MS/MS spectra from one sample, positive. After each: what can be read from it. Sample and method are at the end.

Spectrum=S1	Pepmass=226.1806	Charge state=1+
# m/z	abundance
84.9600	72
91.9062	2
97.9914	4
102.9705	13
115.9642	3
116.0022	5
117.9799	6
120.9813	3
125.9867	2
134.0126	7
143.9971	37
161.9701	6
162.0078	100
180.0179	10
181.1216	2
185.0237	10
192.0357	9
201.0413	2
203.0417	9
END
Best ion formula, uncertain: C13H24NO2+. This scan alone may not settle the call. Some main peaks are unassigned, so the spectrum may be mixed. It comes off at 3.8 min.

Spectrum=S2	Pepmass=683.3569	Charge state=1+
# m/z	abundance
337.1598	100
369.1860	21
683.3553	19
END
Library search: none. Candidate ion formulas, none certain: C40H52NaO8+ (68% of fragment height); C42H51O8+ (68% of fragment height). It comes off at 4.2 min.

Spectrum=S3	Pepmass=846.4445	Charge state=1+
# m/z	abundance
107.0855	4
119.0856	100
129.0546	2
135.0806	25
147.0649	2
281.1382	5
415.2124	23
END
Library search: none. No confident formula. By mass alone: 135.0806 C9H11O+, 119.0856 C9H11+. It comes off at 4.5 min.

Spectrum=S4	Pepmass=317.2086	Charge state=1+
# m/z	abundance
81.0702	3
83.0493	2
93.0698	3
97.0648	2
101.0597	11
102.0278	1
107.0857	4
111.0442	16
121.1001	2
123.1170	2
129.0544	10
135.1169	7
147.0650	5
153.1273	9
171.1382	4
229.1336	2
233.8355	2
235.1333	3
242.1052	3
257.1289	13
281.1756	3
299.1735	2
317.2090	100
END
Best ion formula, uncertain: C18H30NaO3+. This ion alone may not settle the call. It comes off at 4.0 min.
Peak assignments: 317.2090 C18H30NaO3+ (precursor); 171.1382 C10H19O2+ (C8H11NaO lost); 153.1273 C10H17O+ (C8H13NaO2 lost); 135.1169 C10H15+ (C8H15NaO3 lost); 129.0544 C6H9O3+ (C12H21Na lost); 123.1170 C9H15+ (C9H15NaO3 lost); 111.0442 C6H7O2+; 107.0857 C8H11+; 101.0597 C5H9O2+; 97.0648 C6H9O+; 93.0698 C7H9+; 83.0493 C5H7O+; 81.0702 C6H9+

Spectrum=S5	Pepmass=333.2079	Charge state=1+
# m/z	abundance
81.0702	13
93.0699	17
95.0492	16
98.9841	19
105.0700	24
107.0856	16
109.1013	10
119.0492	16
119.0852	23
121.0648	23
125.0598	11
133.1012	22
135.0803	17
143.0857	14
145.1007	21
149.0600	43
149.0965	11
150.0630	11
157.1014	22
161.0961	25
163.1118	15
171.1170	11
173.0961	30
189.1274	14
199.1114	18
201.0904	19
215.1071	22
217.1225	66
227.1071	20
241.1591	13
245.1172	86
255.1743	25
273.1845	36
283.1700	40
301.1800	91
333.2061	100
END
Best ion formula, uncertain: C20H29O4+. This ion alone may not settle the call. It comes off at 4.3 min.
Peak assignments: 333.2061 C20H29O4+ (precursor); 301.1800 C19H25O3+ (CH4O lost); 283.1700 C19H23O2+ (CH6O2 lost); 273.1845 C18H25O2+ (C2H4O2 lost); 255.1743 C18H23O+ (C2H6O3 lost); 245.1172 C15H17O3+ (C5H12O lost); 241.1591 C17H21O+ (C3H8O3 lost); 217.1225 C14H17O2+ (C6H12O2 lost); 215.1071 C14H15O2+ (C6H14O2 lost); 201.0904 C13H13O2+ (C7H16O2 lost); 199.1114 C14H15O+ (C6H14O3 lost); 189.1274 C13H17O+ (C7H12O3 lost); 173.0961 C12H13O+ (C8H16O3 lost); 171.1170 C13H15+ (C7H14O4 lost); 163.1118 C11H15O+ (C9H14O3 lost); 161.0961 C11H13O+ (C9H16O3 lost); 157.1014 C12H13+ (C8H16O4 lost); 149.0965 C10H13O+ (C10H16O3 lost); 149.0600 C9H9O2+ (C11H20O2 lost); 145.1007 C11H13+ (C9H16O4 lost); 143.0857 C11H11+ (C9H18O4 lost); 135.0803 C9H11O+ (C11H18O3 lost); 133.1012 C10H13+; 125.0598 C7H9O2+; 121.0648 C8H9O+; 119.0852 C9H11+; 119.0492 C8H7O+; 109.1013 C8H13+; 107.0856 C8H11+; 105.0700 C8H9+; 95.0492 C6H7O+; 93.0699 C7H9+; 81.0702 C6H9+

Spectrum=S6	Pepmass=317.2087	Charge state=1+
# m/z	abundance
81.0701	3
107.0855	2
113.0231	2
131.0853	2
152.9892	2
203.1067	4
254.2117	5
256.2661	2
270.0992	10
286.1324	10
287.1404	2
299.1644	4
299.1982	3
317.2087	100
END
Composition C18H30NaO3+; not identified further. This ion alone may not settle the call. It comes off at 4.1 min.

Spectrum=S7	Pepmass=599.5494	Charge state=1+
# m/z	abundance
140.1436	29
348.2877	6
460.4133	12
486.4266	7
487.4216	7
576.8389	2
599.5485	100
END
Likely formula C35H66N8 ([M+H]+, ion C35H67N8+). Likely class: Organonitrogen compounds. It comes off at 3.5 min.
Possible structures for C35H66N8 [M+H]+ (probability): CC(C)(C)CC(C)(C)Nc1nc2nc(n1)N(C1CC(C)(C)NC(C)(C)C1)CCCCCCN2C1CC(C)(C)NC(C)(C)C1: 0.25; Cc1nc(NC2CCCCC2)nc(N(CCCCCCN(C)C2CC(C)(C)NC(C)(C)C2)C2CC(C)(C)NC(C)(C)C2)n1: 0.06; not listed: 0.69
Peak assignments: 599.5485 C35H67N8+ (precursor); 487.4216 C27H51N8+ (C8H16 lost); 486.4266 C28H52N7+ (C7H15N lost); 460.4133 C26H50N7+ (C9H17N lost); 348.2877 C18H34N7+; 140.1436 C9H18N+

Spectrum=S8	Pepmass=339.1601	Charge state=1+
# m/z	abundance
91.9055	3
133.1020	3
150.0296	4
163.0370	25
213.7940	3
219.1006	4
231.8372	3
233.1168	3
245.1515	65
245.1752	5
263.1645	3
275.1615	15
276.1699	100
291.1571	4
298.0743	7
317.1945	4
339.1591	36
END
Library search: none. No confident formula. It comes off at 4.3 min.

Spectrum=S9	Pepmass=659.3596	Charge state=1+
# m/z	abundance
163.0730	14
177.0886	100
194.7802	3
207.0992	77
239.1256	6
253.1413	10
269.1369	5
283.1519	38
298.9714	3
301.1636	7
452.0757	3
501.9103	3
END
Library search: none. Candidate ion formulas, none certain: C35H56NaO8S+ (85% of fragment height). It comes off at 3.8 min.

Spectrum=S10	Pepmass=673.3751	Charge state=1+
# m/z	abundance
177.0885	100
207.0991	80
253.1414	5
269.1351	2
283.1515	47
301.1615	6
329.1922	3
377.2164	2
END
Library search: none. Candidate ion formulas, none certain: C36H58NaO8S+ (85% of fragment height). It comes off at 4.1 min.

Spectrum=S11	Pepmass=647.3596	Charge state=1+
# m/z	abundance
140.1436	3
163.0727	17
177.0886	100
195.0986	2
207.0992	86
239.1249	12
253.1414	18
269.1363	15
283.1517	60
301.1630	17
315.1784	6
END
Best ion formula, uncertain: C24H47N12O9+. It comes off at 3.9 min.
Possible structures for C24H46N12O9 [M+H]+ (probability): COCN(COC)c1nc(NCOCNc2nc(N(COC)COC)nc(N(COC)COC)n2)nc(N(COC)COC)n1: 0.33; not listed: 0.67
Peak assignments: 283.1517 C11H19N6O3+; 269.1363 C10H17N6O3+; 253.1414 C10H17N6O2+; 207.0992 C8H11N6O+; 177.0886 C7H9N6+; 163.0727 C6H7N6+

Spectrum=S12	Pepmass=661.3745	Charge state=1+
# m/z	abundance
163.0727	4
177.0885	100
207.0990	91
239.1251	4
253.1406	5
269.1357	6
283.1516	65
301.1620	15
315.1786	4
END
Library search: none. Candidate ion formulas, none certain: C38H54NaO8+ (100% of fragment height). It comes off at 4.2 min.

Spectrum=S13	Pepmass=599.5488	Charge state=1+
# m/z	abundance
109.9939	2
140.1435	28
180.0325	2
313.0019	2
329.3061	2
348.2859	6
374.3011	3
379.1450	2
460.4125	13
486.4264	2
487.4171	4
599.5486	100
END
Likely formula C35H66N8 ([M+H]+, ion C35H67N8+). Likely class: Organonitrogen compounds. It comes off at 3.4 min.
Possible structures for C35H66N8 [M+H]+ (probability): CC(C)(C)CC(C)(C)Nc1nc2nc(n1)N(C1CC(C)(C)NC(C)(C)C1)CCCCCCN2C1CC(C)(C)NC(C)(C)C1: 0.25; Cc1nc(NC2CCCCC2)nc(N(CCCCCCN(C)C2CC(C)(C)NC(C)(C)C2)C2CC(C)(C)NC(C)(C)C2)n1: 0.06; not listed: 0.69
Peak assignments: 599.5486 C35H67N8+ (precursor); 486.4264 C28H52N7+ (C7H15N lost); 460.4125 C26H50N7+ (C9H17N lost); 140.1435 C9H18N+

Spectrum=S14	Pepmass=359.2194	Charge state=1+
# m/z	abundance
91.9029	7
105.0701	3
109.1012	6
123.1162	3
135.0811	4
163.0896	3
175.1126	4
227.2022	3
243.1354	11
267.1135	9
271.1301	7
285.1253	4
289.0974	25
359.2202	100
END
Best ion formula, uncertain: C20H32NaO4+. It comes off at 4.2 min.

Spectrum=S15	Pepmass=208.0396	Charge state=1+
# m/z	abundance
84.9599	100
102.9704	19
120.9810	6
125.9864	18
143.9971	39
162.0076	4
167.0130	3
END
Reads as calcium adduct ion (CaC7H10N3O2+). It comes off at 3.8 min.

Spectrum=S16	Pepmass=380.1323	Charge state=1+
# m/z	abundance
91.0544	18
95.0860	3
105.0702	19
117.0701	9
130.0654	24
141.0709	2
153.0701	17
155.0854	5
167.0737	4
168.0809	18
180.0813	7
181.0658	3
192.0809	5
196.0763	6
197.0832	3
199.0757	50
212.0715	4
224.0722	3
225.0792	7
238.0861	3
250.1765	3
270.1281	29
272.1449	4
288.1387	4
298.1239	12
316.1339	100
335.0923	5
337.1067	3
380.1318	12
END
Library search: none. Candidate ion formulas, none certain: C22H22NO3S+ (97% of fragment height). Top candidate: [M+H]+ of C22H21NO3S. If C22H22NO3S+: fragments: 316.1339 C21H18NO2+, 298.1239 C21H16NO+, 270.1281 C20H16N+, 212.0715 C13H10NO2+, 199.0757 C13H11O2+, 196.0763 C13H10NO+, 192.0809 C14H10N+, 180.0813 C13H10N+, 168.0809 C12H10N+, 155.0854 C12H11+, 153.0701 C12H9+, 130.0654 C9H8N+, 117.0701 C9H9+, 105.0702 C8H9+, 91.0544 C7H7+. It comes off at 3.9 min.

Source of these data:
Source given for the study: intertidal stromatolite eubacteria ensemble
Acquired on: Q Exactive
Preparation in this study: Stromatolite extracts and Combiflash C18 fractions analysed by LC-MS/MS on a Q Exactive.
Setting: intertidal pool
Title: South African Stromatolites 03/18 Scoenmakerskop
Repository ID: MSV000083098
